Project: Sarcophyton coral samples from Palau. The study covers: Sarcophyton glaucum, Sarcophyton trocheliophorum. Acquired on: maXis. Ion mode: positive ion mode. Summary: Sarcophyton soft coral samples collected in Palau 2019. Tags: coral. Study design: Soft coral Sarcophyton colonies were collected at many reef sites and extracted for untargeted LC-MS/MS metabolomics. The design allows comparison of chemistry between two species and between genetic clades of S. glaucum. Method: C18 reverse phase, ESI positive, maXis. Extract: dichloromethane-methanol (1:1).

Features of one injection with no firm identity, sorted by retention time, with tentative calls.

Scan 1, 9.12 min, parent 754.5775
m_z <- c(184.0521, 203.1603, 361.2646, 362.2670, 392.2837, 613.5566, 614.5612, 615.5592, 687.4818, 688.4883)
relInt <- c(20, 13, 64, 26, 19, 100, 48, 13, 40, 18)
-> Tentatively the lipid PE O-38:4 (C43H80NO7P, [M+H]+).
Annotated peaks: 613.5566 C41H73O3+ (loss of C2H8NO4P)

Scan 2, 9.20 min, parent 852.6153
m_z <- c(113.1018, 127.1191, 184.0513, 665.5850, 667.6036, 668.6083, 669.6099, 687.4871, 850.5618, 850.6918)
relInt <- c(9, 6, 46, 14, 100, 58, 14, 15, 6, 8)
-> Tentative composition C48H87NO9P+.
Annotated peaks: 667.6036 C45H79O3+ (loss of C3H8NO6P); 668.6083 C41H83NO3P+ (loss of C7H4O6)

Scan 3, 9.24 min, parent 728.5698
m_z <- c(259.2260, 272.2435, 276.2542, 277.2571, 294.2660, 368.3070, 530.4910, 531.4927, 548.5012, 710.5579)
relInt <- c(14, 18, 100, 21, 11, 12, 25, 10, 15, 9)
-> Likely the lipid HexCer 35:2;O3 (C41H77NO9, [M+H]+). This scan alone may not settle the call.
Annotated peaks: 259.2260 C15H31O3+; 276.2542 C15H34NO3+; 368.3070 C26H40O+•; 710.5579 C41H76NO8+ (loss of H2O)

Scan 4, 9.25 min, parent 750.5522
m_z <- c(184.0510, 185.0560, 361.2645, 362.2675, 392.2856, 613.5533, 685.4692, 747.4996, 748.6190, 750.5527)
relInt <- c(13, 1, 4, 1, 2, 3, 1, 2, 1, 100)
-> Likely the lipid HexCer 35:2;O3 (C41H77NO9, [M+Na]+). Another ion of the same compound would help confirm this.
Annotated peaks: 184.0510 C12H8O2+•; 613.5533 C39H74NaO3+ (loss of C2H3NO6); 750.5527 C41H77NNaO9+ (precursor)

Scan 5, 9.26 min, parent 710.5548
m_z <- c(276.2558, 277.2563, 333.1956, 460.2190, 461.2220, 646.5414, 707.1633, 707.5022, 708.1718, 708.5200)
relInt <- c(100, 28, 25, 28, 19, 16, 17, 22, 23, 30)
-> Tentative composition C41H76NO8+. Another ion of the same compound would help confirm this.

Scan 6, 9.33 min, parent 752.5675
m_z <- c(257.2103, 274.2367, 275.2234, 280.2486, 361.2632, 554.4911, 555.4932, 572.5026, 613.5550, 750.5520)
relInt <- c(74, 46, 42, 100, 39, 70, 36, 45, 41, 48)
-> Tentative composition C43H78NO9+.

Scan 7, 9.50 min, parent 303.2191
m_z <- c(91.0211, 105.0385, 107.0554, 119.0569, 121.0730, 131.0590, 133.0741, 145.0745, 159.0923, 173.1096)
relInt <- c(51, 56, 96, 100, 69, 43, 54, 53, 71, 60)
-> No formula scored well. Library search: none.

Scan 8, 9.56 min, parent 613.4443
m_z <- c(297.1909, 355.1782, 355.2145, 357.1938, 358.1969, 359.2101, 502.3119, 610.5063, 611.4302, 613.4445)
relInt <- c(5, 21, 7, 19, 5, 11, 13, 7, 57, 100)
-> Tentative composition C36H62NaO6+. This scan alone may not settle the call.

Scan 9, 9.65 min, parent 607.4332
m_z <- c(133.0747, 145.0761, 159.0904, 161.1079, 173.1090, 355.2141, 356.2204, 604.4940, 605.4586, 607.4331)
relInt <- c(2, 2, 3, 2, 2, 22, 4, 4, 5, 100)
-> Low-mass fragments fit 161.1079 C10H13N2+, 145.0761 C9H9N2+. No formula scored well. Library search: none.

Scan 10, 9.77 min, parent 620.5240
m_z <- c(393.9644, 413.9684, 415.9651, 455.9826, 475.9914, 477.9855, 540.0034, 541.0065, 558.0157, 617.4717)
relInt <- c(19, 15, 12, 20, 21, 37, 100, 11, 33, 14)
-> Likely inorganic or metal-containing ion.

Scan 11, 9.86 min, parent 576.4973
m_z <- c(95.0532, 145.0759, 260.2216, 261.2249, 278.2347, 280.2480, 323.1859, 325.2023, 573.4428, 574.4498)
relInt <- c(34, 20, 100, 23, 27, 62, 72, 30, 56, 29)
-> Low-mass fragments fit 145.0759 C9H9N2+. No formula scored well. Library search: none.

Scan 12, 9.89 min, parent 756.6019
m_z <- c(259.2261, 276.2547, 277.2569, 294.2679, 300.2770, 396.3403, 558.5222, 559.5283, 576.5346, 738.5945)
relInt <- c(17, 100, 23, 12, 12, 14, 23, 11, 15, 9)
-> Tentative composition C43H82NO9+. This scan alone may not settle the call.

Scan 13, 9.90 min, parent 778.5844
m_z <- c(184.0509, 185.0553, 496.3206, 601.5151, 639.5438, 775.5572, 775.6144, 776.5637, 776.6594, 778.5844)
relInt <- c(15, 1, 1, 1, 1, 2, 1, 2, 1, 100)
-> Tentative composition C43H81NNaO9+. Another ion of the same compound would help confirm this.
Annotated peaks: 184.0509 C12H8O2+•; 601.5151 C37H70NaO4+ (loss of C6H11NO5); 778.5844 C43H81NNaO9+ (precursor)

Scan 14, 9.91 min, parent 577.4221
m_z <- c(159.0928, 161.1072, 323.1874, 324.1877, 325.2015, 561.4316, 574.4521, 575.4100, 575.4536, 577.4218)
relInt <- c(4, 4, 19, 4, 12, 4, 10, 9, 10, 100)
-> Low-mass fragments fit 161.1072 C10H13N2+. No formula scored well. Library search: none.

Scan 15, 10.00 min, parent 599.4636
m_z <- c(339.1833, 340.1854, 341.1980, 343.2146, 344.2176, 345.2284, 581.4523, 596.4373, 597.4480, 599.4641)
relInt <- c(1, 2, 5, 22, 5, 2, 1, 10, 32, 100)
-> Candidate ion formulas, none certain: C33H63N2O7+ (score 0.78, explains 49%). Top candidate: [M+H]+ of C33H62N2O7. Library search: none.
